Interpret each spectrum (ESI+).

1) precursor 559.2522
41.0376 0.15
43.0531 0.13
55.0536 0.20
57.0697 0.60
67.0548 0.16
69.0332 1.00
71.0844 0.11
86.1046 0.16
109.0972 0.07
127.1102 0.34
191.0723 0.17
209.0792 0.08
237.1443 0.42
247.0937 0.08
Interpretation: C28H40NaO10+; most likely C28H40O10 as [M+Na]+. No structure assigned. A better scan would help confirm this. (p = 0.82). Elutes at 248 s.
Peak formulas, by exact mass: 247.0937: C12H16NaO4+; 237.1443: C12H22NaO3+; 209.0792: C11H13O4+; 69.0332: C4H5O+; 67.0548: C5H7+; 57.0697: C4H9+; 55.0536: C4H7+; 41.0376: C3H5+
Ranked candidates for C28H40O10 [M+Na]+: CC=C(C)C(=O)OC(c1cc(OC)c2c(c1)OCO2)C(C)OC(=O)C(C)(O)C(C)OC(=O)CCCCCC (in silico) 0.13; none of these 0.87

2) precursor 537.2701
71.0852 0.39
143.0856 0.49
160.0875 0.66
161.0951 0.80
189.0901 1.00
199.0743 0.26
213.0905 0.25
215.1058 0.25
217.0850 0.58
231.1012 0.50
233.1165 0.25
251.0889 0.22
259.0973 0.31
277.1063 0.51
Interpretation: C28H41O10+; most likely C28H40O10 as [M+H]+. No structure assigned. (p = 0.84). Elutes at 231 s.
Peak formulas, by exact mass: 277.1063: C15H17O5+; 259.0973: C15H15O4+; 233.1165: C14H17O3+; 231.1012: C14H15O3+; 217.0850: C13H13O3+; 215.1058: C14H15O2+; 213.0905: C14H13O2+; 199.0743: C13H11O2+; 189.0901: C12H13O2+; 161.0951: C11H13O+; 160.0875: C11H12O+•; 143.0856: C11H11+; 71.0852: C5H11+

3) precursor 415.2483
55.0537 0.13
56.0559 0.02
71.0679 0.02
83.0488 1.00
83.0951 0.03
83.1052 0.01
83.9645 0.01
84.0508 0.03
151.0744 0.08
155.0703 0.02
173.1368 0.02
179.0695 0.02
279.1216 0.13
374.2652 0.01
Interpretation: C25H35O5+; most likely C25H34O5 as [M+H]+. No structure assigned. (p = 0.75). Elutes at 279 s.
Peak formulas, by exact mass: 279.1216: C15H19O5+; 151.0744: C9H11O2+; 83.0488: C5H7O+; 55.0537: C4H7+

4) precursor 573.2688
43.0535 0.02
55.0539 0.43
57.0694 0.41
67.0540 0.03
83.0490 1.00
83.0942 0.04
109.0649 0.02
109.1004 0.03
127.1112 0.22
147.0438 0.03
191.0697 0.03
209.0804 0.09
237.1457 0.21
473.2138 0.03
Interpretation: Likely Neohelmanthicin B, CC=C(C)C(=O)OC(c1cc(OC)c2c(c1)OCO2)C(C)OC(=O)C(C)(O)C(C)OC(=O)CCCCCCC (C29H42O10, [M+Na]+). (p = 0.77). Elutes at 269 s.
Peak formulas, by exact mass: 237.1457: C12H22NaO3+; 209.0804: C11H13O4+; 127.1112: C8H15O+ (piece *C(=O)CCCCCCC); 83.0490: C5H7O+ (piece *C(=O)C(C)=CC); 57.0694: C4H9+; 55.0539: C4H7+
Ranked candidates for C29H42O10 [M+Na]+: Neohelmanthicin B, CC=C(C)C(=O)OC(c1cc(OC)c2c(c1)OCO2)C(C)OC(=O)C(C)(O)C(C)OC(=O)CCCCCCC 0.77; none of these 0.23

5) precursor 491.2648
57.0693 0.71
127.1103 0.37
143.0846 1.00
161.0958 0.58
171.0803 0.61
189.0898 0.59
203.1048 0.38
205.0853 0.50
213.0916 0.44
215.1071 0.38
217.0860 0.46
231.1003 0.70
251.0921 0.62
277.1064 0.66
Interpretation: C27H39O8+; most likely C27H38O8 as [M+H]+. No structure assigned. A better scan would help confirm this. (p = 0.76). Elutes at 258 s.
Peak formulas, by exact mass: 277.1064: C15H17O5+; 251.0921: C13H15O5+; 231.1003: C14H15O3+; 217.0860: C13H13O3+; 215.1071: C14H15O2+; 213.0916: C14H13O2+; 205.0853: C12H13O3+; 189.0898: C12H13O2+; 171.0803: C12H11O+; 161.0958: C11H13O+; 143.0846: C11H11+; 57.0693: C4H9+

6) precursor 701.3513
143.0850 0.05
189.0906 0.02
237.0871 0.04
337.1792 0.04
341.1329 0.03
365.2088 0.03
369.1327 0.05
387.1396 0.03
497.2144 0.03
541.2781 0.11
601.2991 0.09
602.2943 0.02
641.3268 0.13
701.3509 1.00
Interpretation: C36H54NaO12+; most likely C36H54O12 as [M+Na]+. No structure assigned. (p = 0.84). Elutes at 289 s.
Peak formulas, by exact mass: 701.3509: C36H54NaO12+ (precursor); 641.3268: C34H50NaO10+; 497.2144: C26H34NaO8+; 387.1396: C19H24NaO7+; 369.1327: C21H21O6+; 341.1329: C27H17+; 337.1792: C22H25O3+; 237.0871: C14H14NaO2+; 189.0906: C12H13O2+; 143.0850: C11H11+
Ranked candidates for C36H54O12 [M+Na]+: CC=C(C)C(=O)OC1C(C)=C2C(C1OC(=O)CCCCCCCCC)C(C)(OC(C)=O)CC(OC(=O)CCC)C1(O)C2OC(=O)C1(C)O (in silico) 0.11; CC=C(C)C(=O)OC1C(C)=C2C(C1OC(=O)CCCCCCC)C(C)(OC(=O)CCC)CC(OC(=O)CCC)C1(O)C2OC(=O)C1(C)O 0.09; CC=C(C)C(=O)OC1C(C)=C2C(C1OC(=O)CCCCC(C)CC)C(C)(OC(C)=O)CC(OC(=O)C(C)CC)C1(O)C2OC(=O)C1(C)O 0.06; none of these 0.74

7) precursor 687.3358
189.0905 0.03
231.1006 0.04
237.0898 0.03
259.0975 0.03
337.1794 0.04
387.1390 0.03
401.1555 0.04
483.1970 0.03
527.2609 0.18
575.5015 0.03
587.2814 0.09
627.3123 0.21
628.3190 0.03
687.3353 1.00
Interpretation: Tentatively CC=C(C)C(=O)OC1C(C)=C2C(C1OC(=O)CCCCCCC)C(C)(OC(C)=O)CC(OC(=O)C(C)CC)C1(O)C2OC(=O)C1(C)O or a related isomer (C35H52O12, [M+Na]+). Likely class: Carboxylic acids and derivatives. (p = 0.50). Elutes at 270 s.
Peak formulas, by exact mass: 687.3353: C35H52NaO12+ (precursor); 628.3190: C33H49NaO10+•; 627.3123: C33H48NaO10+; 483.1970: C25H32NaO8+; 401.1555: C20H26NaO7+; 387.1390: C19H24NaO7+; 337.1794: C22H25O3+; 237.0898: C16H13O2+; 231.1006: C14H15O3+; 189.0905: C12H13O2+
Ranked candidates for C35H52O12 [M+Na]+: CC=C(C)C(=O)OC1C(C)=C2C(C1OC(=O)CCCCCCC)C(C)(OC(C)=O)CC(OC(=O)C(C)CC)C1(O)C2OC(=O)C1(C)O 0.22; CC=C(C)C(=O)OC1C(C)=C2C(C1OC(=O)CCCC(C)CC)C(C)(OC(C)=O)CC(OC(=O)C(C)CC)C1(O)C2OC(=O)C1(C)O 0.07; CC=C(C)C(=O)OC1C(C)=C2C(C1OC(=O)CCCCC(C)C)C(C)(OC(C)=O)CC(OC(=O)C(C)CC)C1(O)C2OC(=O)C1(C)O 0.03; none of these 0.68

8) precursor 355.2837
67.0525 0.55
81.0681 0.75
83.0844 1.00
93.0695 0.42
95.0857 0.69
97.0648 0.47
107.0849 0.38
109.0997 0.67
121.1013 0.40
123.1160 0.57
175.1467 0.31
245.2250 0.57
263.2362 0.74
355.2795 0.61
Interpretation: By mass alone: 123.1160 C9H15+, 121.1013 C9H13+, 107.0849 C8H11+, 97.0648 C6H9O+, 95.0857 C7H11+, 93.0695 C7H9+, 83.0844 C6H11+. Elutes at 242 s.

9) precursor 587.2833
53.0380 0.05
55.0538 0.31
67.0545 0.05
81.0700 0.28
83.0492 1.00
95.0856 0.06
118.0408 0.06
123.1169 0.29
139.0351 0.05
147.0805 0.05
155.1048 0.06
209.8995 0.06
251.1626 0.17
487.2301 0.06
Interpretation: Ion formula probably C30H44NaO10+. (p = 0.89). Elutes at 281 s.
Peak formulas, by exact mass: 155.1048: C7H16NaO2+; 147.0805: C10H11O+; 123.1169: C9H15+; 95.0856: C7H11+; 83.0492: C5H7O+; 81.0700: C6H9+; 67.0545: C5H7+; 55.0538: C4H7+; 53.0380: C4H5+

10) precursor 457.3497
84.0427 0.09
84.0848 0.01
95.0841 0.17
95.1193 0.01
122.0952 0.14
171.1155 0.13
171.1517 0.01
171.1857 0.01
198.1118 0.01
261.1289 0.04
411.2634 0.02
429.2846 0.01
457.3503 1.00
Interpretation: Ion formula probably C24H50NaO6+. Another ion of the same compound would help confirm this. Elutes at 274 s.

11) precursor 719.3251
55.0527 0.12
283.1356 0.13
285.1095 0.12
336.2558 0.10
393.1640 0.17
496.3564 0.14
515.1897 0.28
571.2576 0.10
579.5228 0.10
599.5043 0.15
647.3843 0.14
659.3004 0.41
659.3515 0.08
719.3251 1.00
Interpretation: Ion formula probably C35H52NaO14+. (p = 0.79). Elutes at 285 s.
Peak formulas, by exact mass: 719.3251: C35H52NaO14+ (precursor); 659.3004: C33H48NaO12+; 515.1897: C25H32NaO10+; 496.3564: C32H48O4+•; 285.1095: C15H18NaO4+

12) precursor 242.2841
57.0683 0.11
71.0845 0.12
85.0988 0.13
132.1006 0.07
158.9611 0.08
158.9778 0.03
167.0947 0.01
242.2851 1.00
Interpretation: Ion formula C16H36N+; adduct and structure open. A better scan would help confirm this. Elutes at 239 s.

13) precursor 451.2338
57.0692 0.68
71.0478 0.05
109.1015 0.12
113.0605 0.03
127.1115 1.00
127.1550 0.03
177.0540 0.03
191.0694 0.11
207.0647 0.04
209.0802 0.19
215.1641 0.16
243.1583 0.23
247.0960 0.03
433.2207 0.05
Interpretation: Formula candidates: C24H35O8+ 0.61; C25H31N4O4+ 0.39. The first would be C24H34O8 as [M+H]+. Assuming C24H35O8+: assigned ions: 433.2207 C24H33O7+, 243.1583 C13H23O4+, 215.1641 C12H23O3+, 209.0802 C11H13O4+, 191.0694 C11H11O3+, 127.1115 C8H15O+, 109.1015 C8H13+, 57.0692 C4H9+. Elutes at 269 s.

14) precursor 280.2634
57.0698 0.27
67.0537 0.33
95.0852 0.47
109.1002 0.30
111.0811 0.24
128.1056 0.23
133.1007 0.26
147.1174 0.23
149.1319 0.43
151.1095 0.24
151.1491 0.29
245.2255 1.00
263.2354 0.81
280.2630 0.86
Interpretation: Tentatively the lipid FA 18:2 amide (C18H33NO, [M+H]+). (p = 0.56). Elutes at 231 s.
Peak formulas, by exact mass: 280.2630: C18H34NO+ (precursor); 263.2354: C18H31O+; 245.2255: C18H29+; 149.1319: C11H17+; 147.1174: C11H15+; 133.1007: C10H13+; 111.0811: C7H11O+; 109.1002: C8H13+; 95.0852: C7H11+; 67.0537: C5H7+; 57.0698: C4H9+

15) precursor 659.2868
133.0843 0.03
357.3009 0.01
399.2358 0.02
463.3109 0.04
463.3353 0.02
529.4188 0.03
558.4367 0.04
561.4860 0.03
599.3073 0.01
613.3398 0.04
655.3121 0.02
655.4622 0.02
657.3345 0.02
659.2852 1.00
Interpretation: Ion formula probably C33H50NaO8P2+. Another ion of the same compound would help confirm this. Elutes at 296 s.

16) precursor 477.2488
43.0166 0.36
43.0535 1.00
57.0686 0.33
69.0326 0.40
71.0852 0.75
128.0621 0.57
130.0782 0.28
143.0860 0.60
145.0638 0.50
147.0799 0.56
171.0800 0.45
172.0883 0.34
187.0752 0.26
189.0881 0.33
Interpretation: Ion formula probably C26H37O8+. Possibly formed in the source. (p = 0.55). Elutes at 229 s.
Peak formulas, by exact mass: 187.0752: C12H11O2+; 172.0883: C12H12O+•; 171.0800: C12H11O+; 147.0799: C10H11O+; 145.0638: C10H9O+; 143.0860: C11H11+; 130.0782: C10H10+•; 128.0621: C10H8+•; 71.0852: C5H11+; 69.0326: C4H5O+; 43.0535: C3H7+

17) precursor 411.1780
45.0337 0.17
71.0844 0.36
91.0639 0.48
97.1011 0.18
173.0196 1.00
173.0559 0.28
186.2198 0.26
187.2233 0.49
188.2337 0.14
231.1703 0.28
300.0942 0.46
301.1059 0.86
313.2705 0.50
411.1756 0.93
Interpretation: Ion formula probably C22H28NaO6+. (p = 0.72). Elutes at 281 s.
Peak formulas, by exact mass: 411.1756: C22H28NaO6+ (precursor); 301.1059: C17H17O5+; 231.1703: C14H24NaO+; 173.0559: C9H10NaO2+; 173.0196: C8H6NaO3+; 97.1011: C7H13+; 71.0844: C5H11+; 45.0337: C2H5O+

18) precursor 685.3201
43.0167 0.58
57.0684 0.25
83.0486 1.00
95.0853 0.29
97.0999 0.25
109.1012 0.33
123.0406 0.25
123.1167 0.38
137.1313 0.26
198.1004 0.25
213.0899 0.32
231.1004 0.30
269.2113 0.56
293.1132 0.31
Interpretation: By mass alone: 137.1313 C10H17+, 123.1167 C9H15+, 109.1012 C8H13+, 95.0853 C7H11+. Elutes at 249 s.

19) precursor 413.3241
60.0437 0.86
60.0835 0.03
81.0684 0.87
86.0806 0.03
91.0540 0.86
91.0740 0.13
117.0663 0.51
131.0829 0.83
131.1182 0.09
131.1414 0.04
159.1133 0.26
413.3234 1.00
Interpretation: C22H46NaO5+; most likely C22H46O5 as [M+Na]+. No structure assigned. A better scan would help confirm this. (p = 0.73). Elutes at 280 s.
Peak formulas, by exact mass: 413.3234: C22H46NaO5+ (precursor); 91.0540: C7H7+
Ranked candidates for C22H46O5 [M+Na]+: 2-[2-[2-(2-tetradecoxyethoxy)ethoxy]ethoxy]ethanol, CCCCCCCCCCCCCCOCCOCCOCCOCCO 0.35; none of these 0.65

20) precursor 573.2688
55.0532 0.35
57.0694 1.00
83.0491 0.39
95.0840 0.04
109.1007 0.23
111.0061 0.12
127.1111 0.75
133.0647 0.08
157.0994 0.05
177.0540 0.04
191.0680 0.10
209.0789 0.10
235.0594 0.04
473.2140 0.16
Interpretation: Likely Neohelmanthicin B, CC=C(C)C(=O)OC(c1cc(OC)c2c(c1)OCO2)C(C)OC(=O)C(C)(O)C(C)OC(=O)CCCCCCC (C29H42O10, [M+Na]+). (p = 0.74). Elutes at 247 s.
Peak formulas, by exact mass: 235.0594: C12H11O5+; 209.0789: C9H14NaO4+; 191.0680: C9H12NaO3+; 177.0540: C10H9O3+; 133.0647: C9H9O+; 127.1111: C8H15O+ (piece *C(=O)CCCCCCC); 109.1007: C8H13+; 83.0491: C5H7O+ (piece *C(=O)C(C)=CC); 57.0694: C4H9+; 55.0532: C4H7+
Ranked candidates for C29H42O10 [M+Na]+: Neohelmanthicin B, CC=C(C)C(=O)OC(c1cc(OC)c2c(c1)OCO2)C(C)OC(=O)C(C)(O)C(C)OC(=O)CCCCCCC 0.74; none of these 0.26

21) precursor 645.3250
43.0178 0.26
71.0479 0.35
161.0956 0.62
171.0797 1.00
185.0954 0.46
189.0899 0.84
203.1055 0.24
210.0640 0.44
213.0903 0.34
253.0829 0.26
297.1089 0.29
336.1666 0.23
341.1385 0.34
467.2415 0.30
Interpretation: Ion formula probably C33H50NaO11+. A better scan would help confirm this. (p = 0.71). Elutes at 272 s.
Peak formulas, by exact mass: 467.2415: C26H36NaO6+; 341.1385: C20H21O5+; 297.1089: C16H18NaO4+; 253.0829: C14H14NaO3+; 213.0903: C14H13O2+; 210.0640: C12H11NaO2+•; 203.1055: C13H15O2+; 189.0899: C12H13O2+; 185.0954: C13H13O+; 171.0797: C12H11O+; 161.0956: C11H13O+; 43.0178: C2H3O+

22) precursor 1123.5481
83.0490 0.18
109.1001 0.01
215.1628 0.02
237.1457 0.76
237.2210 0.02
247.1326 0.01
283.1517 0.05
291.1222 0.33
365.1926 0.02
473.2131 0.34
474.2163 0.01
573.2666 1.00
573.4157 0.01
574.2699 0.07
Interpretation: Ion formula probably C58H84NaO20+. (p = 0.89). Elutes at 262 s.
Peak formulas, by exact mass: 291.1222: C16H19O5+; 237.1457: C12H22NaO3+; 83.0490: C5H7O+

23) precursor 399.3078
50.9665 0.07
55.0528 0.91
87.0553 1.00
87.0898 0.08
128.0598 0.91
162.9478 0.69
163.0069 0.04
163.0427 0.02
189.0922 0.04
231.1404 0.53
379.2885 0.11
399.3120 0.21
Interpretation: Ion formula probably C21H44NaO5+. Another ion of the same compound would help confirm this. Much of the strong signal is not assigned to this ion. Elutes at 246 s.

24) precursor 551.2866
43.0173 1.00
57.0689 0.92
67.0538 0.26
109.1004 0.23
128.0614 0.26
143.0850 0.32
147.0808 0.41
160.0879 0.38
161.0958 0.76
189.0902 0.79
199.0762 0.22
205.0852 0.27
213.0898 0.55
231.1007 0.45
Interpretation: C29H43O10+; most likely C29H42O10 as [M+H]+. No structure assigned. (p = 0.80). Elutes at 247 s.
Peak formulas, by exact mass: 231.1007: C14H15O3+; 213.0898: C14H13O2+; 205.0852: C12H13O3+; 189.0902: C12H13O2+; 161.0958: C11H13O+; 160.0879: C11H12O+•; 147.0808: C10H11O+; 143.0850: C11H11+; 128.0614: C10H8+•; 109.1004: C8H13+; 67.0538: C5H7+; 57.0689: C4H9+; 43.0173: C2H3O+

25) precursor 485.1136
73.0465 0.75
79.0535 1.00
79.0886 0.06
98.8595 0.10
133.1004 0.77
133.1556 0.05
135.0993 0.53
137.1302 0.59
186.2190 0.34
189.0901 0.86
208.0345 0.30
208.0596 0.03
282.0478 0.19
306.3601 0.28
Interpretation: Ion formula probably C23H21F3N2NaO3S+. Another ion of the same compound would help confirm this. (p = 0.65). Elutes at 264 s.
Peak formulas, by exact mass: 208.0345: C9H6F3NNa+; 133.1004: C10H13+; 79.0535: C6H7+

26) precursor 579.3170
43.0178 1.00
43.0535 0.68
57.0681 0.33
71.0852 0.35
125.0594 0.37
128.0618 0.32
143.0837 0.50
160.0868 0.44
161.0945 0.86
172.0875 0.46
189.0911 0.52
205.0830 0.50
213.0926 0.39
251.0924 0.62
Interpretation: Ion formula probably C31H47O10+. A better scan would help confirm this. Elutes at 293 s.

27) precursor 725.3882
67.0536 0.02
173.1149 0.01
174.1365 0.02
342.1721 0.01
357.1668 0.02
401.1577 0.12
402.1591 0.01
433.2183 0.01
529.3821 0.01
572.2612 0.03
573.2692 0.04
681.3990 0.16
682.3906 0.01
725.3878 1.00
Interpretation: Losses from the precursor: CO2 to 681.3990. By mass alone: 67.0536 C5H7+. Elutes at 292 s.

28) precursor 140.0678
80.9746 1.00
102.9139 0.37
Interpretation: Ion formula probably C5H11NNaO2+. Another ion of the same compound would help confirm this. Much of the strong signal is not assigned to this ion. Elutes at 282 s.

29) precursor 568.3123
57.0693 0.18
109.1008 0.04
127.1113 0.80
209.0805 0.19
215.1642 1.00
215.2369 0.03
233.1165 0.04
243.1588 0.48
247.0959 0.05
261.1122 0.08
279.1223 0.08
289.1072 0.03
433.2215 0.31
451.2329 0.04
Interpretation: C29H46NO10+; most likely C29H42O10 as [M+NH4]+. No structure assigned. (p = 0.78). Elutes at 265 s.
Peak formulas, by exact mass: 433.2215: C24H33O7+; 279.1223: C15H19O5+; 261.1122: C15H17O4+; 247.0959: C14H15O4+; 243.1588: C13H23O4+; 215.1642: C12H23O3+; 209.0805: C11H13O4+; 127.1113: C8H15O+; 109.1008: C8H13+; 57.0693: C4H9+
Ranked candidates for C29H42O10 [M+NH4]+: Neohelmanthicin B, CC=C(C)C(=O)OC(c1cc(OC)c2c(c1)OCO2)C(C)OC(=O)C(C)(O)C(C)OC(=O)CCCCCCC 0.43; none of these 0.57

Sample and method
Organism: Thapsia garganica
Preparation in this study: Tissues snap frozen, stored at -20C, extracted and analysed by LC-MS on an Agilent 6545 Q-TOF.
Title: Thapsia Chemical Defense
Tags: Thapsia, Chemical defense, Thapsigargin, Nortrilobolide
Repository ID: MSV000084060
